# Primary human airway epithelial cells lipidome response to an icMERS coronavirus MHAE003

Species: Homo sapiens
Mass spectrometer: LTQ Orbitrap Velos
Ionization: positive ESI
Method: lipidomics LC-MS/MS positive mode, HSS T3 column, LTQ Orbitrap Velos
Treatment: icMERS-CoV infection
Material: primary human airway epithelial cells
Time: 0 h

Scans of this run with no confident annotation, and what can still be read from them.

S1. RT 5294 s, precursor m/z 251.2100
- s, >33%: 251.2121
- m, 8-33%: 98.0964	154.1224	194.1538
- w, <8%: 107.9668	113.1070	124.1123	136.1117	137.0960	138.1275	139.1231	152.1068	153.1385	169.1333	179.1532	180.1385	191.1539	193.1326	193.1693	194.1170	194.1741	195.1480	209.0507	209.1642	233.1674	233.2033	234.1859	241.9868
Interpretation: Tentative formulas, best first: C15H27N2O+ (88% of fragment height). If right, neutral C15H26N2O, [M+H]+. If C15H27N2O+: main product ions: 234.1859 C15H24NO+, 209.1642 C12H21N2O+, 195.1480 C11H19N2O+, 194.1538 C12H20NO+, 193.1693 C12H21N2+, 193.1326 C11H17N2O+, 191.1539 C12H19N2+, 180.1385 C11H18NO+, 179.1532 C11H19N2+, 169.1333 C9H17N2O+, 154.1224 C9H16NO+, 153.1385 C9H17N2+, 152.1068 C9H14NO+, 139.1231 C8H15N2+, 138.1275 C9H16N+, 137.0960 C9H13O+, 136.1117 C9H14N+, 124.1123 C8H14N+, 113.1070 C6H13N2+, 98.0964 C6H12N+.

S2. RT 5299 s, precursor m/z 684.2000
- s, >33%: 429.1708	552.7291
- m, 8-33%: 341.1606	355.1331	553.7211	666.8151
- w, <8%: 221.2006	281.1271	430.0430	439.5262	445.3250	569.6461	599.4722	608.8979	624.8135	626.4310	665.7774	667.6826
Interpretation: Reads as siloxane background ion. A better scan would help confirm this.

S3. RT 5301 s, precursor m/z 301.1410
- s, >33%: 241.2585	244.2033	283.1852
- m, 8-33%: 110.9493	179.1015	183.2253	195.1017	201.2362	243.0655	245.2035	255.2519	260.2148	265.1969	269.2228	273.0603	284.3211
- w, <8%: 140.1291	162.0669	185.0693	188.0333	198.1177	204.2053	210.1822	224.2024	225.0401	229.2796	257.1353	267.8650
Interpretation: Tentative composition C16H22NaO4+. Another ion of the same compound would help confirm this. Much of the strong signal is not assigned to this ion.

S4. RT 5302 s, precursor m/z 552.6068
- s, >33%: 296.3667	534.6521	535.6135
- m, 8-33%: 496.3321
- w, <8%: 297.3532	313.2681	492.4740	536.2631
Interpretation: Tentative composition C37H78NO+.

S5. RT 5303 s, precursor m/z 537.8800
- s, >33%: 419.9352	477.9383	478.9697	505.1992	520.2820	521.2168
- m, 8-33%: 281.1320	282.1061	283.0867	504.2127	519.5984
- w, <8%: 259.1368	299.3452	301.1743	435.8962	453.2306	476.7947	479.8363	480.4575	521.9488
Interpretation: Reads as inorganic or metal-containing ion. A better scan would help confirm this.

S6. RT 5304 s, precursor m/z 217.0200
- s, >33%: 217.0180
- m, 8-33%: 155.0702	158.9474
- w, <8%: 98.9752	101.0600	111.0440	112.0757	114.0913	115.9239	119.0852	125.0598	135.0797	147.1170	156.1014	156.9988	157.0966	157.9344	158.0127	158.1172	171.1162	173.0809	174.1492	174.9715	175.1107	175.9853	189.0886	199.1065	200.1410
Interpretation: No confident match or formula.

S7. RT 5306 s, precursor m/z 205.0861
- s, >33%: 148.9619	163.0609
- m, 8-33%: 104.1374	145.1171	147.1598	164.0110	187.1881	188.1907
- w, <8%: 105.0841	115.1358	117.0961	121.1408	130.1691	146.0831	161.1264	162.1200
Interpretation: Tentative composition C12H13O3+. A better scan would help confirm this. Much of the strong signal is not assigned to this ion.

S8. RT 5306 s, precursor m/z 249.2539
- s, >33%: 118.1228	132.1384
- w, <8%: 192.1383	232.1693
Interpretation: Small ions: 132.1384 C7H18NO+, 118.1228 C6H16NO+.

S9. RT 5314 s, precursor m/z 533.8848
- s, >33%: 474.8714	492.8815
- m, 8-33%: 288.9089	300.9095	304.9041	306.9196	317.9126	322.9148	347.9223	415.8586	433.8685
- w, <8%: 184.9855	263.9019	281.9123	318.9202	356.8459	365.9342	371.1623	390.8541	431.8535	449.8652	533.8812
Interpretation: Reads as inorganic or metal-containing ion.

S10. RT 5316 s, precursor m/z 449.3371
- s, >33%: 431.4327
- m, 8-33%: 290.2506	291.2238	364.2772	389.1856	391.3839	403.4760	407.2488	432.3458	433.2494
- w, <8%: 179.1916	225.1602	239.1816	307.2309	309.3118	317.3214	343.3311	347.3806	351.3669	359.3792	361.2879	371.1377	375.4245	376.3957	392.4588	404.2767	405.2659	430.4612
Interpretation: Tentative composition C26H45N2O4+. A better scan would help confirm this. Much of the strong signal is not assigned to this ion.

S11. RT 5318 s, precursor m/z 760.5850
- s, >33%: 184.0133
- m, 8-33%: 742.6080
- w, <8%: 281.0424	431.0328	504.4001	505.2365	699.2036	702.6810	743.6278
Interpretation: Tentatively the lipid PA 39:2 (C42H79O8P, [M+NH4]+). A better scan would help confirm this.

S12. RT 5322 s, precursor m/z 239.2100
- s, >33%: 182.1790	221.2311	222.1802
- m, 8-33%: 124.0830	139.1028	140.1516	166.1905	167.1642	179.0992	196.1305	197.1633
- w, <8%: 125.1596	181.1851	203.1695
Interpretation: Composition C14H27N2O+; not identified further. A better scan would help confirm this. Much of the strong signal is not assigned to this ion.

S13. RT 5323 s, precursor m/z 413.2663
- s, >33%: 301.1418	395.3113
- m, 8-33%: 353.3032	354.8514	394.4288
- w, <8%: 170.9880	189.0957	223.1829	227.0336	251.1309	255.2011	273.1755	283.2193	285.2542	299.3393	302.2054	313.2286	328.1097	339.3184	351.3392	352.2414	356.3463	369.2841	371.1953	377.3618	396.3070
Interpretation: Tentative composition C24H38NaO4+. Likely class: Benzene and substituted derivatives.
Assigned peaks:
301.1418 C16H22NaO4+
Possible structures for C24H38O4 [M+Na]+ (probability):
Diisooctyl phthalate, CC(C)CCCCCOC(=O)c1ccccc1C(=O)OCCCCCC(C)C 7%
Dioctyl Phthalate, CCCCCCCCOC(=O)c1ccccc1C(=O)OCCCCCCCC 4%
not listed 89%

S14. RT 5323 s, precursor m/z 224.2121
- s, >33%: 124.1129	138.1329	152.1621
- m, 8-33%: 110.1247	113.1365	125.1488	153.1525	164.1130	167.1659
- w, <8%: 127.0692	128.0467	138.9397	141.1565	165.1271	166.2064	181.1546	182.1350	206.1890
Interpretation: Composition C13H26N3+; not identified further. A better scan would help confirm this. Much of the strong signal is not assigned to this ion.

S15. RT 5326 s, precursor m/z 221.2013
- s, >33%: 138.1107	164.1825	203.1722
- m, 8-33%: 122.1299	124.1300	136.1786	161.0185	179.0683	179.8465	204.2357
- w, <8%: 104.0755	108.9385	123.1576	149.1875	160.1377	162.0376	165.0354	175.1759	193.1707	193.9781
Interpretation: Tentative composition C14H25N2+. Another ion of the same compound would help confirm this. Much of the strong signal is not assigned to this ion.

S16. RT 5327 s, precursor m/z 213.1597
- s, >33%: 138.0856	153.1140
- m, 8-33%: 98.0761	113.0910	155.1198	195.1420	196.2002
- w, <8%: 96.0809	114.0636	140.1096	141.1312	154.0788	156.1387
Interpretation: Ion C11H21N2O2+, likely [M+H]+ of C11H20N2O2; structure open. Much of the strong signal is not assigned to this ion.

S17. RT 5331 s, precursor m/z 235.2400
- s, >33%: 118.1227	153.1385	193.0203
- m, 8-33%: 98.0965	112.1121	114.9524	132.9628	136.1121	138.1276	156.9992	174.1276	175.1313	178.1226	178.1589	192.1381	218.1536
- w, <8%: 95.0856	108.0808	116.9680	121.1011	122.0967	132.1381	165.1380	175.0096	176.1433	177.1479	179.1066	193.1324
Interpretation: Possibly a dimer of the ion at 118.1227. Small ions: 121.1011 C9H13+, 118.1227 C6H16NO+.

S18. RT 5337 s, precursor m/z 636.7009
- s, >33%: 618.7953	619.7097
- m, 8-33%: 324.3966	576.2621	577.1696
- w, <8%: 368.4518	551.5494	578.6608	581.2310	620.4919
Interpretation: Tentative composition C43H90NO+.

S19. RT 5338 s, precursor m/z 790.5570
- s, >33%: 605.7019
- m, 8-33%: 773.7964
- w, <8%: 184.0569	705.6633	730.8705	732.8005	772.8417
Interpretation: Composition C42H81NO10P+; not identified further. A better scan would help confirm this. Much of the strong signal is not assigned to this ion.
